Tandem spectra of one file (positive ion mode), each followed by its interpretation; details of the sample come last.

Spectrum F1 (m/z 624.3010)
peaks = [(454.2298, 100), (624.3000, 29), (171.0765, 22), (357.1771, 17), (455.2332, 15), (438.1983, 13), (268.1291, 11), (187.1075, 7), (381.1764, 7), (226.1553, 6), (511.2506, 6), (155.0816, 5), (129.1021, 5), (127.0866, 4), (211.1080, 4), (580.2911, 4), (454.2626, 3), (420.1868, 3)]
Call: Small ions: 171.0765 C7H11N2O3+, 155.0816 C7H11N2O2+. Formula: undetermined. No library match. Retention time: 38 s.

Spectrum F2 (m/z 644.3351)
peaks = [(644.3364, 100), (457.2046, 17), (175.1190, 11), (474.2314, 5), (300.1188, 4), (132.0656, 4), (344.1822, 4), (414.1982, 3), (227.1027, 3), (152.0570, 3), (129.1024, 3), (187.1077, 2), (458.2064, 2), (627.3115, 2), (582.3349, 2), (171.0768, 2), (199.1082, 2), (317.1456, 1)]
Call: Small ions: 171.0768 C7H11N2O3+, 132.0656 C5H10NO3+, 129.1024 C6H13N2O+. Candidate ion formulas, none certain: C25H50N5O14+, score 0.40. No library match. Retention time: 39 s.

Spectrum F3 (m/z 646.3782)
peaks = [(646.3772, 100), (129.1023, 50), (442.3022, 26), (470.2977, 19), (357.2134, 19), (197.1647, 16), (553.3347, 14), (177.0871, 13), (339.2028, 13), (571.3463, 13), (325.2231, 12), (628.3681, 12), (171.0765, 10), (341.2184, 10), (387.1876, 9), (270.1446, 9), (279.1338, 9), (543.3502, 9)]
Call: Losses from the precursor: H2O to 628.3681, C2H5NO2 to 571.3463. Small ions: 171.0765 C7H11N2O3+, 129.1023 C6H13N2O+. Candidate ion formulas, none certain: C28H52N7O10+, score 0.16. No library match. Retention time: 122 s.

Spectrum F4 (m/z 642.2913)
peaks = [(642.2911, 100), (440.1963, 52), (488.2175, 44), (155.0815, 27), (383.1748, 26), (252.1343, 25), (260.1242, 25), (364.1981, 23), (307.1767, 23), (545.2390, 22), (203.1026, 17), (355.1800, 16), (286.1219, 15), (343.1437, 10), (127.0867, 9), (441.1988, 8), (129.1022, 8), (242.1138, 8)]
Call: Small ions: 155.0815 C7H11N2O2+, 129.1022 C6H13N2O+, 127.0867 C6H11N2O+. Formula: undetermined. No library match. Retention time: 98 s.

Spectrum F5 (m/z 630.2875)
peaks = [(166.0864, 100, "C9H12NO2+"), (310.1399, 35, "C14H20N3O5+"), (366.1661, 30, "C17H24N3O6+"), (169.0608, 27, "C7H9N2O3+"), (120.0808, 26, "C8H10N+"), (223.1081, 23, "C11H15N2O3+"), (402.1661, 18, "C20H24N3O6+"), (145.0608, 16, "C5H9N2O3+"), (201.0870, 15, "C8H13N2O4+"), (129.1023, 10, "C6H13N2O+"), (143.0702, 10, "C7H11O3+"), (334.1397, 9, "C16H20N3O5+"), (259.0924, 9, "C10H15N2O6+"), (514.2321, 8), (466.2181, 8, "C22H32N3O8+ (C7H8N4O lost)"), (416.1811, 8, "C21H26N3O6+"), (241.0816, 7, "C10H13N2O5+"), (417.1973, 6)]
Call: Best ion formula, uncertain: C29H40N7O9+. This ion alone may not settle the call. Estimated probability 0.62. Retention time: 131 s.

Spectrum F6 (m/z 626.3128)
peaks = [(286.1400, 100, "C12H20N3O5+"), (456.2093, 63, "C19H30N5O8+ (C8H14N2O2 lost)"), (171.0766, 18, "C7H11N2O3+"), (189.0870, 15, "C7H13N2O4+"), (268.1295, 10, "C12H18N3O4+"), (287.1438, 8), (457.2119, 6), (129.1022, 6, "C6H13N2O+"), (155.0817, 5, "C7H11N2O2+"), (343.1619, 5, "C14H23N4O6+"), (110.0715, 5, "C5H8N3+"), (455.2313, 5), (213.1233, 4, "C10H17N2O3+"), (381.1774, 4, "C17H25N4O6+"), (414.1987, 4, "C17H28N5O7+"), (410.2406, 4), (211.1076, 3), (226.1185, 3)]
Call: Best ion formula, uncertain: C27H44N7O10+. Estimated probability 0.66. Retention time: 108 s.

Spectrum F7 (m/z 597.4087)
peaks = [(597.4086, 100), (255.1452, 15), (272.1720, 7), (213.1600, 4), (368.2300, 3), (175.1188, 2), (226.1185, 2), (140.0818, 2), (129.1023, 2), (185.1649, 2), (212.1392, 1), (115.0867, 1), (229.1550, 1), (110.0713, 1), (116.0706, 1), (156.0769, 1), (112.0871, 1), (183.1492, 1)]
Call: Small ions: 156.0769 C6H10N3O2+, 140.0818 C6H10N3O+, 129.1023 C6H13N2O+, 116.0706 C5H10NO2+, 115.0867 C5H11N2O+, 112.0871 C5H10N3+, 110.0713 C5H8N3+. Formula: undetermined. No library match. Retention time: 127 s.

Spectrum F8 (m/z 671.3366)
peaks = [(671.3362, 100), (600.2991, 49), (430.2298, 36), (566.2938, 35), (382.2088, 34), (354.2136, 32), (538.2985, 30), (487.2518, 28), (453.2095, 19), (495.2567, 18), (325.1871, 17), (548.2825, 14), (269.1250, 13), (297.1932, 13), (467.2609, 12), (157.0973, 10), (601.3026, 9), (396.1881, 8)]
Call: Small ions: 157.0973 C7H13N2O2+. Formula: undetermined. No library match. Retention time: 88 s.

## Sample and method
Sample origin: Pseudomonas sp. GM80
Mass spectrometer: Q Exactive
Preparation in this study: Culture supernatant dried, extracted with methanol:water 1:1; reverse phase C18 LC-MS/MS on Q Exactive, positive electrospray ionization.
Medium: R2A
Method: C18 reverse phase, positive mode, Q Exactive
Material: culture supernatant
Extract: methanol-water (1:1)
Strain: Pseudomonas sp. GM80
Study: Populus trees 153 microbial isolates
Accession: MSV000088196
